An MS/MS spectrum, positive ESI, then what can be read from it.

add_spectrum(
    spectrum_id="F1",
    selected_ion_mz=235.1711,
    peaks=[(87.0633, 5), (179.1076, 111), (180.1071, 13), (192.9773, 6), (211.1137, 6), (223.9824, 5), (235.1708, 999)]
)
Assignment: Likely 3,5-Ditert-butyl-4-hydroxybenzaldehyde, CC(C)(C)c1cc(C=O)cc(C(C)(C)C)c1O (C15H22O2, [M+H]+). This scan alone may not settle the call. Confidence 0.82. Elutes at 4.2 min.
Ranked candidates for C15H22O2 [M+H]+: 3,5-Ditert-butyl-4-hydroxybenzaldehyde, CC(C)(C)c1cc(C=O)cc(C(C)(C)C)c1O 82%; 3,5-Di-tert-butylsalicylaldehyde, CC(C)(C)c1cc(C=O)c(O)c(C(C)(C)C)c1 4%; other 14%
Peak assignments: 179.1076: C11H15O2+ (piece *c1cc(C=O)cc(C(C)(C)C)c1O); 235.1708: C15H23O2+ precursor

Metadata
Organism: Mus musculus
MS platform: Bruker impact HD (Q-TOF)
Preparation in this study: Untargeted LC-MS/MS on a Bruker impact HD Q-TOF of extracts from maternal and fetal tissues, serum, urine, feces and cecal content.
Sample metadata: material: fetal brain; time: embryonic day 17.5
Dataset: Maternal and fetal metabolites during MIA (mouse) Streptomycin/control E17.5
